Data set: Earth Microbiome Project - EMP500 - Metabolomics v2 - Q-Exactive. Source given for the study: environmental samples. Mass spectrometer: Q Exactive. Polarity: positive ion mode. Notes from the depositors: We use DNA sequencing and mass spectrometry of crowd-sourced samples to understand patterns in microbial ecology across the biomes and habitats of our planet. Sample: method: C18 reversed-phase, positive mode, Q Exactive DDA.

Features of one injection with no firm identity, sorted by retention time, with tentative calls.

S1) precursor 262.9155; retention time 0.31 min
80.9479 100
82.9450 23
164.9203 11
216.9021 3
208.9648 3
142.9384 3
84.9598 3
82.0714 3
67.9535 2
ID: Reads as inorganic or metal-containing ion. Confidence 0.80.

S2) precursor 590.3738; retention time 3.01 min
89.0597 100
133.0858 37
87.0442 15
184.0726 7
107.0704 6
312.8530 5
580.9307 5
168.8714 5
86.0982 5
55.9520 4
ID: Likely formula C26H52O13 ([M+NH4]+, ion C26H56NO13+). A better scan would help confirm this. Confidence 0.86.
Structure candidates, most likely first: CC(C)(C)OC(=O)COCCOCCOCCOCCOCCOCCOCCOCCOCCOCCO as [M+NH4]+ 0.17; NCCOCCOCCOCCOCCOCCOCCOCCOCCOCCOCCOCCOCCO as [M+H]+ 0.07; CCOCCOCCOCCOCCOCCOCCOCCOCCOCCOCCOCCC(=O)OC as [M+NH4]+ 0.04; OCCOCCOCCOCCOCCOCCNCCOCCOCCOCCOCCOCCOCCO as [M+H]+ 0.03; C1COCCOCCOCCOCCOCCOCCOCCOCCOCCOCCOCCOCCO1 as [M+NH4]+ 0.03; not listed 0.66
Peaks: 133.0858 C6H13O3+; 107.0704 C4H11O3+; 89.0597 C4H9O2+; 87.0442 C4H7O2+

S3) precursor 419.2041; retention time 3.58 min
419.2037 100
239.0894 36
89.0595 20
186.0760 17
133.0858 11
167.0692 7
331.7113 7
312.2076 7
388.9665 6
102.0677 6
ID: Fragments with one fitting formula: 133.0858 C6H13O3+, 89.0595 C4H9O2+. Possible markers: 133.0858 (polyethylene glycol unit), 89.0595 (polyethylene glycol unit).

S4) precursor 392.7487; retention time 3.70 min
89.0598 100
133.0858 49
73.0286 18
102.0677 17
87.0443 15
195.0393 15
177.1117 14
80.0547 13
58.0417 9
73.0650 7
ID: Fragments with one fitting formula: 133.0858 C6H13O3+, 89.0598 C4H9O2+, 87.0443 C4H7O2+, 73.0650 C4H9O+, 73.0286 C3H5O2+. Possible markers: 133.0858 (polyethylene glycol unit), 89.0598 (polyethylene glycol unit).

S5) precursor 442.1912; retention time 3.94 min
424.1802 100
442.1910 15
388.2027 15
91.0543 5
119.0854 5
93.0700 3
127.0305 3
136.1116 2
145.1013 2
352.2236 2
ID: Neutral losses: H2O to 424.1802. Fragments with one fitting formula: 91.0543 C7H7+.

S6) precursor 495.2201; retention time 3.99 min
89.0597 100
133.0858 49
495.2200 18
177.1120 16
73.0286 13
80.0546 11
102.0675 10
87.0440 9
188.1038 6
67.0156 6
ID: Formula candidates: C23H36NaO10+, score 0.66. Top candidate: [M+Na]+ of C23H36O10. If C23H36NaO10+: fragments: 177.1120 C8H17O4+, 133.0858 C6H13O3+, 89.0597 C4H9O2+, 87.0440 C4H7O2+, 73.0286 C3H5O2+, 67.0156 C2H4NaO+.

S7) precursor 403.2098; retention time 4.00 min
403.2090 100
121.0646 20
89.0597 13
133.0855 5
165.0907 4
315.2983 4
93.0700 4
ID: Fragments with one fitting formula: 133.0855 C6H13O3+, 121.0646 C8H9O+, 93.0700 C7H9+, 89.0597 C4H9O2+. Possible markers: 133.0855 (polyethylene glycol unit), 89.0597 (polyethylene glycol unit). Formula candidates: C21H32NaO6+, score 0.08.

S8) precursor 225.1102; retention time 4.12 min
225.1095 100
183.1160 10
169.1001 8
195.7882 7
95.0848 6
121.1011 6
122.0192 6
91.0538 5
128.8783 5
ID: The ion is C10H18NaO4+. Another ion of the same compound would help confirm this.

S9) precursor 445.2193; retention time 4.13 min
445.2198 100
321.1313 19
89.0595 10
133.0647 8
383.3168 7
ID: Ion formula probably C23H34NaO7+. Confidence 0.79.
Peaks: 445.2198 precursor; 321.1313 C15H22NaO6+; 133.0647 C9H9O+; 89.0595 C4H9O2+

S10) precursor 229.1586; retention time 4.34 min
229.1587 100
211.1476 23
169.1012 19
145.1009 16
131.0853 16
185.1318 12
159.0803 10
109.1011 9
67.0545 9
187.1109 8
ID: Neutral losses: H2O to 211.1476, C3H6 to 187.1109. Fragments with one fitting formula: 169.1012 C13H13+, 145.1009 C11H13+, 131.0853 C10H11+, 109.1011 C8H13+, 67.0545 C5H7+.

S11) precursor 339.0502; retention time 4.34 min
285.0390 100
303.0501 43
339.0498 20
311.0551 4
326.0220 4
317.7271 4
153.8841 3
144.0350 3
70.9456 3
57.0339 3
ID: Ion formula probably C18H11O7+. Possibly formed in the source. Confidence 0.78.
Peaks: 339.0498 precursor; 311.0551 C17H11O6+; 285.0390 C15H9O6+

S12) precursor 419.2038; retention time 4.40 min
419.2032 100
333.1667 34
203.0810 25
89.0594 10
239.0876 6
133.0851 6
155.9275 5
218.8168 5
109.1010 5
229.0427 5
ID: Ion formula probably C21H32NaO7+. Confidence 0.70.
Peaks: 419.2032 precursor; 333.1667 C17H26NaO5+; 133.0851 C6H13O3+; 109.1010 C8H13+; 89.0594 C4H9O2+

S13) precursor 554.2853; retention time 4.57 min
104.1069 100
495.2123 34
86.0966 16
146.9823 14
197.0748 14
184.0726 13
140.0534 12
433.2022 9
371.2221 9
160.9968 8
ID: Ion formula probably C26H46NNaO8P+. Confidence 0.76.
Peaks: 495.2123 C23H37NaO8P+; 371.2221 C23H31O4+; 160.9968 C3H7NaO4P+; 146.9823 C2H5NaO4P+; 104.1069 C5H14NO+; 86.0966 C5H12N+

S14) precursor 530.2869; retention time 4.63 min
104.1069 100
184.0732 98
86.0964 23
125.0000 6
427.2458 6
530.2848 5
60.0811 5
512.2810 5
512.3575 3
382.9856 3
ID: Formula candidates: C26H45NO8P+, score 0.63. Top candidate: [M+H]+ of C26H44NO8P. If C26H45NO8P+: main product ions: 427.2458 C19H40O8P+, 184.0732 C5H15NO4P+, 125.0000 C2H6O4P+, 104.1069 C5H14NO+, 86.0964 C5H12N+, 60.0811 C3H10N+.

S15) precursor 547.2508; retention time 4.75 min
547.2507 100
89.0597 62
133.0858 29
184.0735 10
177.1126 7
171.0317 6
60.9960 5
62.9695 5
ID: Fragments with one fitting formula: 133.0858 C6H13O3+, 89.0597 C4H9O2+. Possible markers: 133.0858 (polyethylene glycol unit), 89.0597 (polyethylene glycol unit).

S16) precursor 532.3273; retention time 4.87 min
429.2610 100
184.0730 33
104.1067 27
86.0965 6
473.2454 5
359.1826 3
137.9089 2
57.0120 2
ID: Fragments with one fitting formula: 104.1067 C5H14NO+, 86.0965 C5H12N+. Possible markers: 104.1067 (choline).

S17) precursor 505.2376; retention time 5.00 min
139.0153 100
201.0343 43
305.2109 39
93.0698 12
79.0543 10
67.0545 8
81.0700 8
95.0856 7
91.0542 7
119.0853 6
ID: Fragments with one fitting formula: 119.0853 C9H11+, 95.0856 C7H11+, 93.0698 C7H9+, 91.0542 C7H7+, 81.0700 C6H9+, 79.0543 C6H7+, 67.0545 C5H7+.

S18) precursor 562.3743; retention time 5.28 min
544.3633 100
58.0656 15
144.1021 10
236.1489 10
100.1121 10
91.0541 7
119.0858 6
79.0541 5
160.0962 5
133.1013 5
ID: Ion formula probably C32H52NO7+.
Peaks: 544.3633 C32H50NO6+; 236.1489 C10H22NO5+; 160.0962 C7H14NO3+; 144.1021 C7H14NO2+; 133.1013 C10H13+; 119.0858 C9H11+; 100.1121 C6H14N+; 91.0541 C7H7+; 79.0541 C6H7+; 58.0656 C3H8N+

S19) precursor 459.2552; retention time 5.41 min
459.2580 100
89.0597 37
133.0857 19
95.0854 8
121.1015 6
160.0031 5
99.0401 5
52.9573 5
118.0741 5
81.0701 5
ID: Fragments with one fitting formula: 133.0857 C6H13O3+, 121.1015 C9H13+, 95.0854 C7H11+, 89.0597 C4H9O2+, 81.0701 C6H9+. Possible markers: 133.0857 (polyethylene glycol unit), 89.0597 (polyethylene glycol unit).

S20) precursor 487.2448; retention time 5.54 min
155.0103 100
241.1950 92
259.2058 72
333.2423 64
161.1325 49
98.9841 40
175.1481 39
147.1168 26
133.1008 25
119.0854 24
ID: Tentatively the lipid LPG 18:4 (C24H41O9P, [M+H-H2O]+). Confidence 0.67.
Peaks: 333.2423 C21H33O3+; 259.2058 C18H27O+; 241.1950 C18H25+; 175.1481 C13H19+; 161.1325 C12H17+; 155.0103 C3H8O5P+; 147.1168 C11H15+; 133.1008 C10H13+; 119.0854 C9H11+; 98.9841 H4O4P+

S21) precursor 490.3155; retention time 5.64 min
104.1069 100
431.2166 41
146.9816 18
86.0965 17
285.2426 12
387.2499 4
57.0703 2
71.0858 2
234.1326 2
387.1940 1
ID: The ion is C28H44NO6+. A better scan would help confirm this. Confidence 0.91.
Structure candidates for C28H43NO6 [M+H]+, most likely first: Borrelidin, CC1CC(C)CC(C)C(O)C(C#N)=CC=CCC(C2CCCC2C(=O)O)OC(=O)CC(O)C(C)C1 0.11; not listed 0.89
Peaks: 285.2426 C17H33O3+; 104.1069 C5H14NO+; 86.0965 C5H12N+

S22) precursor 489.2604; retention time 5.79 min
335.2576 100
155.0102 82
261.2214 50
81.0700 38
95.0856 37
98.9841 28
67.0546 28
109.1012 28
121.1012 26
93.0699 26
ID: Ion formula probably C24H42O8P+. Confidence 0.79.
Peaks: 335.2576 C21H35O3+; 261.2214 C18H29O+; 155.0102 C3H8O5P+; 121.1012 C9H13+; 109.1012 C8H13+; 98.9841 H4O4P+; 95.0856 C7H11+; 93.0699 C7H9+; 81.0700 C6H9+; 67.0546 C5H7+

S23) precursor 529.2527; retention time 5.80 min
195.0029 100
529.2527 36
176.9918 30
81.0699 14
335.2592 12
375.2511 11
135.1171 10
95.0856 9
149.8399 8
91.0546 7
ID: Tentatively the lipid LPG 18:3 (C24H43O9P, [M+Na]+). Confidence 0.61.
Peaks: 529.2527 precursor; 375.2511 C21H36NaO4+; 195.0029 C3H9NaO6P+; 176.9918 C3H7NaO5P+; 135.1171 C10H15+; 95.0856 C7H11+; 91.0546 C7H7+; 81.0699 C6H9+

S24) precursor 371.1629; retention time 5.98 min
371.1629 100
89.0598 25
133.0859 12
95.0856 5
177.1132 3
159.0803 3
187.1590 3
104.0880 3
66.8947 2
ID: Ion formula probably C25H23O3+. Possibly formed in the source. Confidence 0.53.
Peaks: 371.1629 precursor; 159.0803 C11H11O+; 95.0856 C7H11+

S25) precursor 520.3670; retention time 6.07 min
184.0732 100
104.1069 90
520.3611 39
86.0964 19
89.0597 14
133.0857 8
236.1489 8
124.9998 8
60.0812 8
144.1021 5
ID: Fragments with one fitting formula: 144.1021 C7H14NO2+, 133.0857 C6H13O3+, 104.1069 C5H14NO+, 89.0597 C4H9O2+, 86.0964 C5H12N+, 60.0812 C3H10N+. Possible markers: 104.1069 (choline). Formula candidates: C27H54NO6S+, score 0.25.

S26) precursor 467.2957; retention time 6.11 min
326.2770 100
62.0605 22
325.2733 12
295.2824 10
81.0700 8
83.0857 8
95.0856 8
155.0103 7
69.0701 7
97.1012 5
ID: The ion is C22H45NO7P+. The selected precursor is its M+1 isotope peak.

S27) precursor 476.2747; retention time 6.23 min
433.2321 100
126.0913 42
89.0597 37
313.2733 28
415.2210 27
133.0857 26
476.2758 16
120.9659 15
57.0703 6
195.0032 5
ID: Tentatively the lipid LPE 16:0 (C21H44NO7P, [M+Na]+). Confidence 0.55.
Peaks: 476.2758 precursor; 433.2321 C19H39NaO7P+; 415.2210 C19H37NaO6P+; 313.2733 C19H37O3+; 195.0032 C3H9NaO6P+; 133.0857 C6H13O3+; 126.0913 C7H12NO+; 89.0597 C4H9O2+; 57.0703 C4H9+

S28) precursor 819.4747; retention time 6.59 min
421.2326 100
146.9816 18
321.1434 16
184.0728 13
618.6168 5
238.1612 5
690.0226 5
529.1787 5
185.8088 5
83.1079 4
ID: Ion formula probably C36H78NaO14P2+. Confidence 0.82.
Peaks: 421.2326 C18H39NaO7P+; 321.1434 C12H27NaO6P+; 184.0728 C9H12O4+•

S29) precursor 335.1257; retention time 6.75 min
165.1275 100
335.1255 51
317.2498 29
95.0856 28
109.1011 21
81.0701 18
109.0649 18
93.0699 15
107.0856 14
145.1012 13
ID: Fragments with one fitting formula: 165.1275 C11H17O+, 145.1012 C11H13+, 109.1011 C8H13+, 109.0649 C7H9O+, 107.0856 C8H11+, 95.0856 C7H11+, 93.0699 C7H9+, 81.0701 C6H9+. Formula candidates: C14H24O7P+, score 0.37.

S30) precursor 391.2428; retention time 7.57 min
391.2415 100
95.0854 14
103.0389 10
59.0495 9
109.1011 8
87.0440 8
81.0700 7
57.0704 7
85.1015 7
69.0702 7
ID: Fragments with one fitting formula: 109.1011 C8H13+, 103.0389 C4H7O3+, 95.0854 C7H11+, 87.0440 C4H7O2+, 85.1015 C6H13+, 81.0700 C6H9+, 69.0702 C5H9+, 59.0495 C3H7O+, 57.0704 C4H9+. Formula candidates: C18H35N2O7+, score 0.16.
